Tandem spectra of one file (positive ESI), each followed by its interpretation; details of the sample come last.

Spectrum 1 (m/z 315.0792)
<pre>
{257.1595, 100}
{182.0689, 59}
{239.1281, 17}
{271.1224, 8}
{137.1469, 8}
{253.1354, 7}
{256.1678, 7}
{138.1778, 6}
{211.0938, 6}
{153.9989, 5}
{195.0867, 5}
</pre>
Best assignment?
Best ion formula, uncertain: C10H16N2NaO8+. This scan alone may not settle the call. Some main peaks are unassigned, so the spectrum may be mixed. RT 2.8 min.

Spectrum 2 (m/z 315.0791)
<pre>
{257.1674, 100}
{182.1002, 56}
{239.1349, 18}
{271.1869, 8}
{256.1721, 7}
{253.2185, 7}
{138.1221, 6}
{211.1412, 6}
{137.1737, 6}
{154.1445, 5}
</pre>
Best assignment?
Best ion formula, uncertain: C10H16N2NaO8+. This scan alone may not settle the call. Some main peaks are unassigned, so the spectrum may be mixed. RT 2.8 min.

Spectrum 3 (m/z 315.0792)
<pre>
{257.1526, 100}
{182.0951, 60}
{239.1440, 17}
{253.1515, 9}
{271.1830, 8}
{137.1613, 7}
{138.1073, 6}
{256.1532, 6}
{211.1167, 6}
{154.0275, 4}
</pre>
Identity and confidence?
Best ion formula, uncertain: C10H16N2NaO8+. This scan alone may not settle the call. Some main peaks are unassigned, so the spectrum may be mixed. RT 2.8 min.

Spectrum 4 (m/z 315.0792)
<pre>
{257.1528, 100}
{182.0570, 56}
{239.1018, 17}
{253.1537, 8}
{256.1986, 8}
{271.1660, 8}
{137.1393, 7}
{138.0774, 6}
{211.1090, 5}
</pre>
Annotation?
Best ion formula, uncertain: C10H16N2NaO8+. This scan alone may not settle the call. Some main peaks are unassigned, so the spectrum may be mixed. RT 2.8 min.

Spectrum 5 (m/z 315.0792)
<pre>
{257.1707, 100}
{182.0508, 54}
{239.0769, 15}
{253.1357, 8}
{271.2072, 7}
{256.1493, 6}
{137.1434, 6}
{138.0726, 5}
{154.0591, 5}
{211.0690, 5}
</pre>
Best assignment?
Composition C10H16N2NaO8+; not identified further. This scan alone may not settle the call. Some main peaks are unassigned, so the spectrum may be mixed. RT 2.9 min.

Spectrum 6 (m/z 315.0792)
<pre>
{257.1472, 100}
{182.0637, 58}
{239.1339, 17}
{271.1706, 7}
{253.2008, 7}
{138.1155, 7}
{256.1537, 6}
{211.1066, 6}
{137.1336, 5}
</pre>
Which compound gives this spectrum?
Best ion formula, uncertain: C10H16N2NaO8+. This scan alone may not settle the call. Some main peaks are unassigned, so the spectrum may be mixed. RT 2.9 min.

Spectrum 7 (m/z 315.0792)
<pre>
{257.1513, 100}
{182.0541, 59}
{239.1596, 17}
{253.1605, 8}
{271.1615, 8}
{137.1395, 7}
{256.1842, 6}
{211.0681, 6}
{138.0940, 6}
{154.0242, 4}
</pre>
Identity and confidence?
Best ion formula, uncertain: C10H16N2NaO8+. This scan alone may not settle the call. Some main peaks are unassigned, so the spectrum may be mixed. RT 2.9 min.

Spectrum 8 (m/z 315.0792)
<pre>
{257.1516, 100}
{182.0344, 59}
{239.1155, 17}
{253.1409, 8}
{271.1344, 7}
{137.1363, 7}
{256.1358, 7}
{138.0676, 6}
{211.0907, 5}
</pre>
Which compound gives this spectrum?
Best ion formula, uncertain: C10H16N2NaO8+. This scan alone may not settle the call. Some main peaks are unassigned, so the spectrum may be mixed. RT 2.9 min.

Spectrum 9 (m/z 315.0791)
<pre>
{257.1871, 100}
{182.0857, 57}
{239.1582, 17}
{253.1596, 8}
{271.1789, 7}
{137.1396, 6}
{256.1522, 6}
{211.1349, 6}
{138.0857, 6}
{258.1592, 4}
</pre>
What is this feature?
Best ion formula, uncertain: C10H16N2NaO8+. This scan alone may not settle the call. Some main peaks are unassigned, so the spectrum may be mixed. RT 2.9 min.

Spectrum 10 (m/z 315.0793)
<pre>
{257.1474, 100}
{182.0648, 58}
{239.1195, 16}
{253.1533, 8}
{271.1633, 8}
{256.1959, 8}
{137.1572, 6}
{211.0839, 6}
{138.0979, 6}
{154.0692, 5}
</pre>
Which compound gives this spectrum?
Best ion formula, uncertain: C10H16N2NaO8+. This scan alone may not settle the call. Some main peaks are unassigned, so the spectrum may be mixed. RT 2.9 min.

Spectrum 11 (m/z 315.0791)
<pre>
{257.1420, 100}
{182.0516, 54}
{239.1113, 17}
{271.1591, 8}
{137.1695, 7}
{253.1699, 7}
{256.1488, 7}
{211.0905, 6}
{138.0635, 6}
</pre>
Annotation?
Composition C10H16N2NaO8+; not identified further. This scan alone may not settle the call. Some main peaks are unassigned, so the spectrum may be mixed. RT 2.9 min.

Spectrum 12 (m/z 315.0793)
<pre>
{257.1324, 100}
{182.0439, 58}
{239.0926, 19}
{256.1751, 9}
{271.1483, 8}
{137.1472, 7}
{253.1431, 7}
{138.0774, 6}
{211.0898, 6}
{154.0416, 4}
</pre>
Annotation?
Best ion formula, uncertain: C10H16N2NaO8+. This scan alone may not settle the call. Some main peaks are unassigned, so the spectrum may be mixed. RT 3.0 min.

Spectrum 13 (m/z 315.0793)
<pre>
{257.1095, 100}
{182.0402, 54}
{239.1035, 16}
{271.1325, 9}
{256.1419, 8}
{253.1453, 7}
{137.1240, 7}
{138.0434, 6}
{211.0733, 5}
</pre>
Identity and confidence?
Best ion formula, uncertain: C10H16N2NaO8+. This scan alone may not settle the call. Some main peaks are unassigned, so the spectrum may be mixed. RT 3.0 min.

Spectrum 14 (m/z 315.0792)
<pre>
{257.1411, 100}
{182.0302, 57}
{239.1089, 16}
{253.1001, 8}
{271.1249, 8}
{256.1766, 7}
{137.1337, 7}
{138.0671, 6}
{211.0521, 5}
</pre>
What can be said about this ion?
Best ion formula, uncertain: C10H16N2NaO8+. This scan alone may not settle the call. Some main peaks are unassigned, so the spectrum may be mixed. RT 3.0 min.

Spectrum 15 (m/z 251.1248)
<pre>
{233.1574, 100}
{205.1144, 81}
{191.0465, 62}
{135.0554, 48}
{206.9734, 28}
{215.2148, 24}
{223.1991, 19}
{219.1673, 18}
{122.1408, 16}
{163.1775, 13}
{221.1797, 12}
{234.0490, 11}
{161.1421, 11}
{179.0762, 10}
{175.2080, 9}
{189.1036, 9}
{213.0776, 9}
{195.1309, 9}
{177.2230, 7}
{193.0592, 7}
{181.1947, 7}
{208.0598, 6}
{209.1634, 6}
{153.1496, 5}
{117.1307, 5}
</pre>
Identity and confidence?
Composition C12H20NaO4+; not identified further. Another ion of the same compound would help confirm this. Some main peaks are unassigned, so the spectrum may be mixed. RT 3.0 min.

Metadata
Source: Homo sapiens
Acquired on: LTQ Orbitrap Velos (Thermo Scientific)
Study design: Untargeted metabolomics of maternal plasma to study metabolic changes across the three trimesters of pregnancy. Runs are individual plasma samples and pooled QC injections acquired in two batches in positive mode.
Run details: material: maternal plasma
Project: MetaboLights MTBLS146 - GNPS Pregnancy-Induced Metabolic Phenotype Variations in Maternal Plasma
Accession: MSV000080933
